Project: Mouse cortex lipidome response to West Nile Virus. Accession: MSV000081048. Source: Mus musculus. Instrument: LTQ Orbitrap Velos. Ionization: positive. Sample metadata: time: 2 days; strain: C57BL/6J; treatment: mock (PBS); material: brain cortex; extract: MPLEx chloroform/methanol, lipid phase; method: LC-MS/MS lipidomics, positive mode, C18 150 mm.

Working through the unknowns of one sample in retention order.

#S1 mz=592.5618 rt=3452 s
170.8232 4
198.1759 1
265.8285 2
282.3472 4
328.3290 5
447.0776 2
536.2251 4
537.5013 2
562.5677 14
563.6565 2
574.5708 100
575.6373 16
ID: Reads as inorganic or metal-containing ion.

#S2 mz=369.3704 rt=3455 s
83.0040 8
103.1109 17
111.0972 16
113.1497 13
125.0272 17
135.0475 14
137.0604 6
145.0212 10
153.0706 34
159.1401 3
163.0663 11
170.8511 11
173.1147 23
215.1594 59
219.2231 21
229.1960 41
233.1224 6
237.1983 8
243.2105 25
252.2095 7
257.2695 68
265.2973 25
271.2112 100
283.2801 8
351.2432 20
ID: Best ion formula, uncertain: C24H49O2+. This scan alone may not settle the call. Much of the strong signal is not assigned to this ion.

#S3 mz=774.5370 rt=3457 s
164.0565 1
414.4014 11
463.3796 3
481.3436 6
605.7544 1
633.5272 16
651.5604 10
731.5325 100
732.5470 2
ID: Tentatively the lipid PE O-38:5 (C43H78NO7P, [M+Na]+).
Fragment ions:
  m/z 481.3436 C28H50O4P+
  m/z 731.5325 C42H77NaO6P+ loss of HNCO

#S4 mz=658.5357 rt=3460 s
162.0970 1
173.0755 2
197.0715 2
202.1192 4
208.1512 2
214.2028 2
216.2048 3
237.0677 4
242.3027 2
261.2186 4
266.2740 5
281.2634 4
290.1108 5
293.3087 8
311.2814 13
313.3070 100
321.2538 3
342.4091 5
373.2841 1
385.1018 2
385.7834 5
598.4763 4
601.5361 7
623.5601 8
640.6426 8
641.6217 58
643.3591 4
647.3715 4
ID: Composition C41H72NO5+; not identified further. This scan alone may not settle the call.

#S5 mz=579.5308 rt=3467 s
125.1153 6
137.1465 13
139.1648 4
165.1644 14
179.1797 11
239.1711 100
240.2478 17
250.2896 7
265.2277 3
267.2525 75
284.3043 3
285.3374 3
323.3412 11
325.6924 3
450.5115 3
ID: Composition C37H71O4+; not identified further. This scan alone may not settle the call.

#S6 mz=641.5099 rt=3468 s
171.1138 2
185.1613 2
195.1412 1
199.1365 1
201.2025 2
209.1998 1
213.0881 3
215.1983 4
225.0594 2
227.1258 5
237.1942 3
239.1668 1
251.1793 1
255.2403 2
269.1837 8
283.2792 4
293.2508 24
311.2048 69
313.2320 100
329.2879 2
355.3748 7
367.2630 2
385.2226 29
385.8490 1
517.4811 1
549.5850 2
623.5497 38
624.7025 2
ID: Composition C41H69O5+; not identified further. This scan alone may not settle the call. Much of the strong signal is not assigned to this ion.

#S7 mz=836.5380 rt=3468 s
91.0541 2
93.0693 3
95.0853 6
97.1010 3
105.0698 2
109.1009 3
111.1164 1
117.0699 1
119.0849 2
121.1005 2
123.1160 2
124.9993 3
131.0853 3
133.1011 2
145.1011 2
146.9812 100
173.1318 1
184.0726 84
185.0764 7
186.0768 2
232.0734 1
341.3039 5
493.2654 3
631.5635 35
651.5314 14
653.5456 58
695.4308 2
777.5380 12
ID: Best ion formula, uncertain: C46H79NO10P+.

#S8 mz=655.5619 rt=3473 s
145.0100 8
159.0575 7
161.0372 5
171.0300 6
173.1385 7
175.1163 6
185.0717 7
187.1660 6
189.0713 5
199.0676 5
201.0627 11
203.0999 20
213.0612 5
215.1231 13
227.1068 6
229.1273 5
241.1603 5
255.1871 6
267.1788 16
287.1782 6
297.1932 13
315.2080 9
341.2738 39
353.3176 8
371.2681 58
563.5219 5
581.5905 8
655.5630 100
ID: Composition C43H75O4+; not identified further. This scan alone may not settle the call. Much of the strong signal is not assigned to this ion.
